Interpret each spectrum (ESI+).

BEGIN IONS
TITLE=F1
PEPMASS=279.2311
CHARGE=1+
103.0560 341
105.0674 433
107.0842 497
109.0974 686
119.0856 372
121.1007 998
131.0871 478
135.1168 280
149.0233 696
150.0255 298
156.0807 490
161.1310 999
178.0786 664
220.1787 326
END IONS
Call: Likely formula C18H30O2 ([M+H]+, ion C18H31O2+). Some main peaks are unassigned, so the spectrum may be mixed. RT = 16.3 min

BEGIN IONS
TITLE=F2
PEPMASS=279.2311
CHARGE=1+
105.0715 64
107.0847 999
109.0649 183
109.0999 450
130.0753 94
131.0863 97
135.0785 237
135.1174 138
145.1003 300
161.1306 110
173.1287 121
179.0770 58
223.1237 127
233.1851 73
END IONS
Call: Likely formula C18H30O2 ([M+H]+, ion C18H31O2+). RT = 17.1 min.
Peak formulas, by exact mass: 107.0847: C8H11+; 109.0649: C7H9O+; 109.0999: C8H13+; 145.1003: C11H13+; 161.1306: C12H17+

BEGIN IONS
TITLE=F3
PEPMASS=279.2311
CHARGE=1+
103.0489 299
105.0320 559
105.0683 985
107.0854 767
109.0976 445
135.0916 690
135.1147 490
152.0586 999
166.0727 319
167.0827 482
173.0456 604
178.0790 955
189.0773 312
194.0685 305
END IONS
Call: Ion formula probably C18H31O2+. Some main peaks are unassigned, so the spectrum may be mixed. RT = 16.4 min

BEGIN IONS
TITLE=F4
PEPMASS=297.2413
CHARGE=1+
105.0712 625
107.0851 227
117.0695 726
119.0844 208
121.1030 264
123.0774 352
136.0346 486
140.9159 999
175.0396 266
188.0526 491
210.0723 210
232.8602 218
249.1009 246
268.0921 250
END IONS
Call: Ion formula probably C18H33O3+. Some main peaks are unassigned, so the spectrum may be mixed. RT = 16.1 min

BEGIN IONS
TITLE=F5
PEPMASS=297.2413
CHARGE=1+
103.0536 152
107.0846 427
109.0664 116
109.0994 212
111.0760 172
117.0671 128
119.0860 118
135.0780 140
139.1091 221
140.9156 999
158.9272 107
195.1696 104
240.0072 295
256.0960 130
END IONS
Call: Ion formula probably C18H33O3+. Some main peaks are unassigned, so the spectrum may be mixed. RT = 16.2 min

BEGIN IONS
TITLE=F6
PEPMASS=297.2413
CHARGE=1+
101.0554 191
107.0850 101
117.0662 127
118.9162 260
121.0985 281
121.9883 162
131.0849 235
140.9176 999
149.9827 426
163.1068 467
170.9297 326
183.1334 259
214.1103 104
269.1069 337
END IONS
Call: Ion formula probably C18H33O3+. This scan alone may not settle the call. Some main peaks are unassigned, so the spectrum may be mixed. RT = 16.1 min

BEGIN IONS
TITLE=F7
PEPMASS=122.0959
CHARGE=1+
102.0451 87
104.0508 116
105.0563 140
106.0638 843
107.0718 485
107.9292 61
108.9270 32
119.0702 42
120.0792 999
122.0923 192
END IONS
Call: Ion formula C8H12N+; adduct and structure open. RT = 16.5 min.
Peak formulas, by exact mass: 106.0638: C7H8N+ loss of CH4; 107.0718: C7H9N+•

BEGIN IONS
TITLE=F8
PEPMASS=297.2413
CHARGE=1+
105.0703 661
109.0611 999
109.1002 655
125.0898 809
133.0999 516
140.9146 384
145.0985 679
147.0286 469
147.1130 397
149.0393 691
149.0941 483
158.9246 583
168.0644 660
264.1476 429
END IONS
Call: Ion formula probably C18H33O3+. Some main peaks are unassigned, so the spectrum may be mixed. RT = 16.3 min

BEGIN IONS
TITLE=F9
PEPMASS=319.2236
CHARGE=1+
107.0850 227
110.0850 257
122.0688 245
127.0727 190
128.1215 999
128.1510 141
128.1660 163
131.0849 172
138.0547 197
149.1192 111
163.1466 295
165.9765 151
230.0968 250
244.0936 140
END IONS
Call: Ion formula probably C18H32NaO3+. This ion alone may not settle the call. Some main peaks are unassigned, so the spectrum may be mixed. RT = 16.9 min

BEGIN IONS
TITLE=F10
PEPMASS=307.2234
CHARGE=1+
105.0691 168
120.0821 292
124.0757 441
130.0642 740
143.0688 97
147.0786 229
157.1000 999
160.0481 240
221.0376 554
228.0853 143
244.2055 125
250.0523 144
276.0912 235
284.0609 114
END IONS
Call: Fragments with one fitting formula: 105.0691 C8H9+. RT = 16.9 min

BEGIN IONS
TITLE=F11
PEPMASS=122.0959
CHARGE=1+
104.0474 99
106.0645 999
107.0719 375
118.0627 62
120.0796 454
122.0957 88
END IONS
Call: Tentatively N,N-Dimethylaniline, CN(C)c1ccccc1 or a related isomer (C8H11N, [M+H]+). Class: Pyridines and derivatives. RT = 17.1 min.
Possible structures for C8H11N [M+H]+ (probability): 29% N,N-Dimethylaniline, CN(C)c1ccccc1; 5% 2,4,6-Trimethylpyridine, Cc1cc(C)nc(C)c1; 66% none of these
Peak formulas, by exact mass: 106.0645: C7H8N+ loss of CH4; 107.0719: C7H9N+•; 122.0957: C8H12N+ precursor

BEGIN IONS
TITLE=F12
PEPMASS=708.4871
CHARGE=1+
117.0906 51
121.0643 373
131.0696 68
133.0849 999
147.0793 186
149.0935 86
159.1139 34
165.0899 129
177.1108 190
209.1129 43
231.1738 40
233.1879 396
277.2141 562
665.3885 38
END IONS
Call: Likely formula C36H66O12 ([M+NH4]+, ion C36H70NO12+). RT = 16.6 min.
Possible structures for C36H66O12 [M+NH4]+ (probability): 44% Octoxynol-11, CC(C)(C)CC(C)(C)c1ccc(OCCOCCOCCOCCOCCOCCOCCOCCOCCOCCOCCO)cc1; 20% CCCCCCCCc1ccc(OCCOCCOCCOCCOCCOCCOCCOCCOCCOCCOCCO)cc1; 36% none of these
Peak formulas, by exact mass: 117.0906: C6H13O2+; 121.0643: C8H9O+; 131.0696: C6H11O3+; 133.0849: C6H13O3+; 147.0793: C10H11O+; 165.0899: C10H13O2+; 177.1108: C8H17O4+; 233.1879: C16H25O+; 277.2141: C18H29O2+

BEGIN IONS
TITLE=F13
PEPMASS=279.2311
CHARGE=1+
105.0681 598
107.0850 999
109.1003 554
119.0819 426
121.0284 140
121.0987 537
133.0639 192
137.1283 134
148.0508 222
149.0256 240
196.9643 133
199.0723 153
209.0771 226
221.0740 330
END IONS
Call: Likely formula C18H30O2 ([M+H]+, ion C18H31O2+). Some main peaks are unassigned, so the spectrum may be mixed. RT = 16.1 min

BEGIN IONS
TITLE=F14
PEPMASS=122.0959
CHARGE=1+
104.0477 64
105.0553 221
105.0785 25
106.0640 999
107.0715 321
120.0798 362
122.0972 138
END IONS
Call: Tentatively N,N-Dimethylaniline, CN(C)c1ccccc1 or a related isomer (C8H11N, [M+H]+). RT = 16.6 min.
Possible structures for C8H11N [M+H]+ (probability): 29% N,N-Dimethylaniline, CN(C)c1ccccc1; 5% 2,4,6-Trimethylpyridine, Cc1cc(C)nc(C)c1; 66% none of these
Peak formulas, by exact mass: 106.0640: C7H8N+ loss of CH4; 107.0715: C7H9N+•

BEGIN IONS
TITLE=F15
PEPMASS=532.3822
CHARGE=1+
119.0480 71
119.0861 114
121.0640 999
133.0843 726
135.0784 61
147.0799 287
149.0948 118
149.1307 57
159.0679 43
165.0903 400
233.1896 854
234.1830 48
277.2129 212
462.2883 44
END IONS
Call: [M+NH4]+ of C28H50O8; best candidate, uncertain: CC(C)(C)CC(C)(C)c1ccc(OCCOCCOCCOCCOCCOCCOCCO)cc1. RT = 17.0 min.
Possible structures for C28H50O8 [M+NH4]+ (probability): 62% CC(C)(C)CC(C)(C)c1ccc(OCCOCCOCCOCCOCCOCCOCCO)cc1; 7% CCCCCCCCc1ccc(OCCOCCOCCOCCOCCOCCOCCO)cc1; 31% none of these
Peak formulas, by exact mass: 119.0480: C8H7O+; 121.0640: C8H9O+; 147.0799: C10H11O+; 149.0948: C10H13O+; 149.1307: C11H17+; 165.0903: C10H13O2+; 233.1896: C16H25O+; 234.1830: C15H24NO+; 277.2129: C18H29O2+

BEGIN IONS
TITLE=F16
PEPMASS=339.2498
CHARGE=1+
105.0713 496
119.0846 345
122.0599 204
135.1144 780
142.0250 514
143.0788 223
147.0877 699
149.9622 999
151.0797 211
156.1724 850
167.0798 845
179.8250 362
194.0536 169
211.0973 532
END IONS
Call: Fragments with one fitting formula: 122.0599 C7H8NO+, 119.0846 C9H11+. RT = 15.9 min

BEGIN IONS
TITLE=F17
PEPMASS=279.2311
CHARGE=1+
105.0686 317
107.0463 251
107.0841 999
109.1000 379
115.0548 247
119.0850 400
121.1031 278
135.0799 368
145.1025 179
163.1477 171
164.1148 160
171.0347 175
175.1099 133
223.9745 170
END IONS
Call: Likely formula C18H30O2 ([M+H]+, ion C18H31O2+). RT = 17.0 min.
Peak formulas, by exact mass: 105.0686: C8H9+; 107.0841: C8H11+; 109.1000: C8H13+; 115.0548: C9H7+; 119.0850: C9H11+; 135.0799: C9H11O+; 163.1477: C12H19+

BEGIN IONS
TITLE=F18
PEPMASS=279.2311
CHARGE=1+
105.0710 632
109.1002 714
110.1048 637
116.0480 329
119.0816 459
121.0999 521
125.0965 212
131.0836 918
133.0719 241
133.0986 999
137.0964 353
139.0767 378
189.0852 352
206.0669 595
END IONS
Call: Likely formula C18H30O2 ([M+H]+, ion C18H31O2+). Some main peaks are unassigned, so the spectrum may be mixed. RT = 16.0 min

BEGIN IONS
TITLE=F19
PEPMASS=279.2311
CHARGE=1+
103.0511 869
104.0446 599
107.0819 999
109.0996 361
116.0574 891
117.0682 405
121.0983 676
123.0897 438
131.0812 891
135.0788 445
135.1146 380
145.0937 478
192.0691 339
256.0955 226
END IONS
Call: Ion formula probably C18H31O2+. Some main peaks are unassigned, so the spectrum may be mixed. RT = 15.8 min

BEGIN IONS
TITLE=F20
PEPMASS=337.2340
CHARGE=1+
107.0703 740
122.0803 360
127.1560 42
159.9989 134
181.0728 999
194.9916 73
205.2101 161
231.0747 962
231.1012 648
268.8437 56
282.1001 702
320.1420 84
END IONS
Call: Fragments with one fitting formula: 122.0803 C4H12NO3+, 107.0703 C4H11O3+. RT = 16.1 min

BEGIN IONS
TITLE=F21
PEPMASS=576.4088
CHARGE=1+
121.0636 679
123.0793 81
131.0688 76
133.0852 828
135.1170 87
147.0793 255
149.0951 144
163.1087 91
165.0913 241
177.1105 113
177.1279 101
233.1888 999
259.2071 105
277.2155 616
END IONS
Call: [M+NH4]+ of C30H54O9; best candidate, uncertain: Anapoe-X-114, CC(C)(C)CC(C)(C)c1ccc(OCCOCCOCCOCCOCCOCCOCCOCCO)cc1. RT = 16.9 min.
Possible structures for C30H54O9 [M+NH4]+ (probability): 57% Anapoe-X-114, CC(C)(C)CC(C)(C)c1ccc(OCCOCCOCCOCCOCCOCCOCCOCCO)cc1; 43% none of these
Peak formulas, by exact mass: 121.0636: C8H9O+; 123.0793: C8H11O+; 131.0688: C6H11O3+; 133.0852: C6H13O3+; 135.1170: C10H15+; 147.0793: C10H11O+; 149.0951: C10H13O+; 165.0913: C10H13O2+; 177.1105: C8H17O4+; 233.1888: C16H25O+; 277.2155: C18H29O2+

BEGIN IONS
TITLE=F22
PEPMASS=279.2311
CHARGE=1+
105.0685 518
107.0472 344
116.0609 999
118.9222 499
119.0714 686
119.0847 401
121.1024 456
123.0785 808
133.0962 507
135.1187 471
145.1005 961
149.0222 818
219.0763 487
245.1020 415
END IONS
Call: Ion formula probably C18H31O2+. Some main peaks are unassigned, so the spectrum may be mixed. RT = 16.1 min

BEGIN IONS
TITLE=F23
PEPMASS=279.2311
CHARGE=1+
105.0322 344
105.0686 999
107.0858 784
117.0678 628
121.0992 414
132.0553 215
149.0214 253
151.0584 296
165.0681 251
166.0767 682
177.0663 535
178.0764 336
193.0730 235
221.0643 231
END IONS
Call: Likely formula C18H30O2 ([M+H]+, ion C18H31O2+). Some main peaks are unassigned, so the spectrum may be mixed. RT = 16.4 min

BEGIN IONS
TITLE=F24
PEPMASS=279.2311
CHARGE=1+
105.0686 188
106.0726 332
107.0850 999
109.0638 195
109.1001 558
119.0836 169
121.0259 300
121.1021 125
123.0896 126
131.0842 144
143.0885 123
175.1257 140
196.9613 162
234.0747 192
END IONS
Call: Likely formula C18H30O2 ([M+H]+, ion C18H31O2+). RT = 16.2 min.
Peak formulas, by exact mass: 105.0686: C8H9+; 107.0850: C8H11+; 109.0638: C7H9O+; 109.1001: C8H13+; 131.0842: C10H11+

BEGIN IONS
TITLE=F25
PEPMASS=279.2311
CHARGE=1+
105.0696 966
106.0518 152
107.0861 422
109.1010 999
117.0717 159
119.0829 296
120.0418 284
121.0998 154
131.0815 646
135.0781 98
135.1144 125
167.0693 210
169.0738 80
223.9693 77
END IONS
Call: Likely formula C18H30O2 ([M+H]+, ion C18H31O2+). This scan alone may not settle the call. RT = 16.8 min.
Peak formulas, by exact mass: 105.0696: C8H9+; 107.0861: C8H11+; 109.1010: C8H13+; 121.0998: C9H13+

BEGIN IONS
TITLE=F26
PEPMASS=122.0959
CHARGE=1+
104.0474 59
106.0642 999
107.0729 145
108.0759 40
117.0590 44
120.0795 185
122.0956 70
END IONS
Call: Tentatively N,N-Dimethylaniline, CN(C)c1ccccc1 or a related isomer (C8H11N, [M+H]+). Class: Pyridines and derivatives. RT = 16.8 min.
Possible structures for C8H11N [M+H]+ (probability): 29% N,N-Dimethylaniline, CN(C)c1ccccc1; 5% 2,4,6-Trimethylpyridine, Cc1cc(C)nc(C)c1; 66% none of these
Peak formulas, by exact mass: 106.0642: C7H8N+ loss of CH4; 107.0729: C7H9N+•; 122.0956: C8H12N+ precursor

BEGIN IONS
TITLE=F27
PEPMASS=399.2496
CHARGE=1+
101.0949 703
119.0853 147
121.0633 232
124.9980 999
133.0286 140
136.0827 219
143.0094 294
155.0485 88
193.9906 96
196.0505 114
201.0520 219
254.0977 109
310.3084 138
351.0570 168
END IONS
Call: [M+H]+ of C18H39O7P; best candidate, uncertain: Tri(butoxyethyl)phosphate, CCCCOCCOP(=O)(OCCOCCCC)OCCOCCCC. RT = 17.2 min.
Possible structures for C18H39O7P [M+H]+ (probability): 61% Tri(butoxyethyl)phosphate, CCCCOCCOP(=O)(OCCOCCCC)OCCOCCCC; 5% tris(2-butan-2-yloxyethyl) phosphate, CCC(C)OCCOP(=O)(OCCOC(C)CC)OCCOC(C)CC; 34% none of these
Peak formulas, by exact mass: 101.0949: C6H13O+; 119.0853: C9H11+; 121.0633: C8H9O+; 124.9980: C2H6O4P+; 133.0286: C8H5O2+; 143.0094: C2H8O5P+

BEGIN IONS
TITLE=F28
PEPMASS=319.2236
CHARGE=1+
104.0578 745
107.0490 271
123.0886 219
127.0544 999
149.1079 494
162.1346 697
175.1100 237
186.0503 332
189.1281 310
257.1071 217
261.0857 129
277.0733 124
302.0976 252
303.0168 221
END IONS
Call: Ion formula probably C18H32NaO3+. This ion alone may not settle the call. Some main peaks are unassigned, so the spectrum may be mixed. RT = 16.7 min

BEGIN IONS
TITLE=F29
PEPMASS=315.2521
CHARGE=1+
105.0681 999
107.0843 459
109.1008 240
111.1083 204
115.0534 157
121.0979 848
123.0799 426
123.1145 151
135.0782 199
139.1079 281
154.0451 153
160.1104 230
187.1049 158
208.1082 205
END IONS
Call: Ion formula probably C18H35O4+. This scan alone may not settle the call. Some main peaks are unassigned, so the spectrum may be mixed. RT = 16.0 min

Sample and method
Organism listed for the study: Environmental
Mass spectrometer: Agilent 6545 LC/Q-TOF
Medium: GAM medium
Treatment: CortisoneAcetate
Data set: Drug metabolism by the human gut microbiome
Tags: Human microbiome, drug metabolism
